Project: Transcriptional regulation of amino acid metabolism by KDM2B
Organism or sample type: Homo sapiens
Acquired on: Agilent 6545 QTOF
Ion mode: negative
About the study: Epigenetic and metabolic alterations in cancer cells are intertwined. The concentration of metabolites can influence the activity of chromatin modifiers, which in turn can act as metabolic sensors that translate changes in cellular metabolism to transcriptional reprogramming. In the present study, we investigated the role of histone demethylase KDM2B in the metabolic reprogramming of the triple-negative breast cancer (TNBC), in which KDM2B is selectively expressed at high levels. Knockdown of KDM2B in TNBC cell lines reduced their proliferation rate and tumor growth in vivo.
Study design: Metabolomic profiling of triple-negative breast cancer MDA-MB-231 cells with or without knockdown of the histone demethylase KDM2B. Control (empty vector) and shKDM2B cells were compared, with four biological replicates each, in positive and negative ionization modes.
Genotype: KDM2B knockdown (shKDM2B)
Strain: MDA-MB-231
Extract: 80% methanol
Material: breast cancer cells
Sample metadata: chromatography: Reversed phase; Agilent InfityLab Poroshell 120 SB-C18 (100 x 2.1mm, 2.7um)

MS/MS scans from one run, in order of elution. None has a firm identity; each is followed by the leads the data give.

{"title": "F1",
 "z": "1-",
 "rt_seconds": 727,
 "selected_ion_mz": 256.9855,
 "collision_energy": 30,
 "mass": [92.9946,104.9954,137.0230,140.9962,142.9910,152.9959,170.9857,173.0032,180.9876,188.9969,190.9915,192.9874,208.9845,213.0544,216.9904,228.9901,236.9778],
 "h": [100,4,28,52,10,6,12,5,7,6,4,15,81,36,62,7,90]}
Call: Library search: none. No formula scored well. Neutral losses: HF to 236.9778.

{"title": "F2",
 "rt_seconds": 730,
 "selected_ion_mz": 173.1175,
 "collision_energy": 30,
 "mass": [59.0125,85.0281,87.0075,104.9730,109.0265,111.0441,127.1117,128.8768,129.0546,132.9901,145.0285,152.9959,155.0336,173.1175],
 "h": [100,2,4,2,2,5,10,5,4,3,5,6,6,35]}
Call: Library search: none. No formula scored well.

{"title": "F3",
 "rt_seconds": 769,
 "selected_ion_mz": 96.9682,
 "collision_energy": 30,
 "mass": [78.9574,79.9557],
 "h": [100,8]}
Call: Likely inorganic or metal-containing ion. (p = 0.65)

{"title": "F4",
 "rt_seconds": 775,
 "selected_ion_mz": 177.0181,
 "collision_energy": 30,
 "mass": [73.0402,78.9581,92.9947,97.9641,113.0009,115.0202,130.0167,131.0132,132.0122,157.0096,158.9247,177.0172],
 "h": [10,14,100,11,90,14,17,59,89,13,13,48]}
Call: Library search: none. No formula scored well. Neutral losses: HF to 157.0096, CH2O2 + H2O to 113.0009.

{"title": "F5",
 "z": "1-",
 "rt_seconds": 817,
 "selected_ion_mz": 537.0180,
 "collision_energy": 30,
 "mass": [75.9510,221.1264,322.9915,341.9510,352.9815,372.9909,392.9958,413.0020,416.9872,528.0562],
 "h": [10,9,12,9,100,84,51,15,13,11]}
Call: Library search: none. Formula candidates: C13H19N2O17P2- (score 0.10, explains 87%).

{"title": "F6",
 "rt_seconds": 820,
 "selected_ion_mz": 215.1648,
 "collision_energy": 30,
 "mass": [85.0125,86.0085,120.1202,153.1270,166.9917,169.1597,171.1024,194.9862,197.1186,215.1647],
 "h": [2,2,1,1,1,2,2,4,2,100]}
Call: Ion formula probably C12H23O3-. This scan alone may not settle the call.

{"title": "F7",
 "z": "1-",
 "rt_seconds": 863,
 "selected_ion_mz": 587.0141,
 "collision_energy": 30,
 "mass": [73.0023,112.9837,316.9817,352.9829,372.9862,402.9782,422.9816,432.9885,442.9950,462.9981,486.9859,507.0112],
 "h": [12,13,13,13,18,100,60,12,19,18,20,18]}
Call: Likely inorganic or metal-containing ion. (p = 0.80)

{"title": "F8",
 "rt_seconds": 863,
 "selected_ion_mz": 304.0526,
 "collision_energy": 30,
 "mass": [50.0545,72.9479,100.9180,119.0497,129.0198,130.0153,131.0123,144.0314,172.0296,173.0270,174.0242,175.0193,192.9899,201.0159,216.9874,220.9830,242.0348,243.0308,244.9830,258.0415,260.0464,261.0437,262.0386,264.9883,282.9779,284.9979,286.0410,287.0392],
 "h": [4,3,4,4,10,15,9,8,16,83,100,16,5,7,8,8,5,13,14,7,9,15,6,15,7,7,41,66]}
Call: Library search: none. No formula scored well. Neutral losses: H2O to 286.0410, HNCO to 261.0437.

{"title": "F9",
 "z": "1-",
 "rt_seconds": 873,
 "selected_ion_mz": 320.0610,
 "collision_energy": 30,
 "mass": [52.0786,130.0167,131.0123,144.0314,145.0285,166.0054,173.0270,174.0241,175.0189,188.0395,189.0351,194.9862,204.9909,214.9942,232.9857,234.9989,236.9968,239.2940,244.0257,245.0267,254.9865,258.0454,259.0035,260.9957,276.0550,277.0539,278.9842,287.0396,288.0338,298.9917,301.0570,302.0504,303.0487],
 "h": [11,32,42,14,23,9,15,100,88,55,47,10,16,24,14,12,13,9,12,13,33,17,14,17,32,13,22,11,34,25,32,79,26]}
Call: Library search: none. No formula scored well. Neutral losses: HNCO to 277.0539, C2H5NO2 to 245.0267.

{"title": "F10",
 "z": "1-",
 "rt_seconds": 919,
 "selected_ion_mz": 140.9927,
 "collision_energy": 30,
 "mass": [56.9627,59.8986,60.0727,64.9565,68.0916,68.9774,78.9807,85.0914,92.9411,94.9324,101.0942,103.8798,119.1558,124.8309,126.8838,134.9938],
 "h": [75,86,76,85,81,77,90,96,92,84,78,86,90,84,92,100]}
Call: Likely inorganic or metal-containing ion. (p = 0.65)

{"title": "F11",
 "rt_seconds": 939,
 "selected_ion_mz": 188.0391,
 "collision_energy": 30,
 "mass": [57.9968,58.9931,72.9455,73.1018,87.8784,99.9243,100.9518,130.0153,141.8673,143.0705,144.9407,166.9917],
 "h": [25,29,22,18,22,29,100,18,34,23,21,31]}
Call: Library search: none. No formula scored well.

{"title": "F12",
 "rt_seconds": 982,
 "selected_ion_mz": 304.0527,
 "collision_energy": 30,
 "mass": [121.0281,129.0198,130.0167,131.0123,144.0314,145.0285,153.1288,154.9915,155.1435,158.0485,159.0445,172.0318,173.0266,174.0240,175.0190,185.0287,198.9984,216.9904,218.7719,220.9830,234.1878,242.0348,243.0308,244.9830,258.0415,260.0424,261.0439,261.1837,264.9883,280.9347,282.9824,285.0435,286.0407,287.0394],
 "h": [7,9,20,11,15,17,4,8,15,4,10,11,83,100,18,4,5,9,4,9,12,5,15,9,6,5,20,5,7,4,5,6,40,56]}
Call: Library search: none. No formula scored well. Neutral losses: H2O to 286.0407, HNCO to 261.0439.

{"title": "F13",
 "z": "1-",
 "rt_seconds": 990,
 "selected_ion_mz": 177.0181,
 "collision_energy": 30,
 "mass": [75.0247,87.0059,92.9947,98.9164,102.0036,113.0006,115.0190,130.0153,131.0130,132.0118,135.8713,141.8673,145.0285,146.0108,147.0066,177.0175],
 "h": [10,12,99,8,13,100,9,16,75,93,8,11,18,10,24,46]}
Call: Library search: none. No formula scored well. Neutral losses: CH2O to 147.0066, CH2O2 + H2O to 113.0006.

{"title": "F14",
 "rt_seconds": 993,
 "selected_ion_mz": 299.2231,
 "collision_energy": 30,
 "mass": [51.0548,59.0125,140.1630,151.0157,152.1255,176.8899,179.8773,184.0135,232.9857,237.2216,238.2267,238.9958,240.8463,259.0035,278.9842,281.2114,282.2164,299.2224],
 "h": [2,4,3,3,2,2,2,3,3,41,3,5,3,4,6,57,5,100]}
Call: Ion formula probably C17H31O4-. The call may need more than this one scan.

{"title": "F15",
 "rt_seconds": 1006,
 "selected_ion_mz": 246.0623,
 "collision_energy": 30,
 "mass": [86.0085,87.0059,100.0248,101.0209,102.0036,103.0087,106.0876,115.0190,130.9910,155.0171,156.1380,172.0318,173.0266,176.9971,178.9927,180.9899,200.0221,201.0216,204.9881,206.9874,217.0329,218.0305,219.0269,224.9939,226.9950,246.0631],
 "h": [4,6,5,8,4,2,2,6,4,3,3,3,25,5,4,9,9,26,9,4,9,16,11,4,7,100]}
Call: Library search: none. No formula scored well. Neutral losses: C2H4 to 218.0305.

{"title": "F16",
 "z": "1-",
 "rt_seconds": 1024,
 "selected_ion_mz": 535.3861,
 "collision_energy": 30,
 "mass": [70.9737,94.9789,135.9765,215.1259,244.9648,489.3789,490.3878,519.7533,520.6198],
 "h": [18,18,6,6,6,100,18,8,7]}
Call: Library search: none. Formula candidates: C29H51N4O5- (score 0.09, explains 35%).
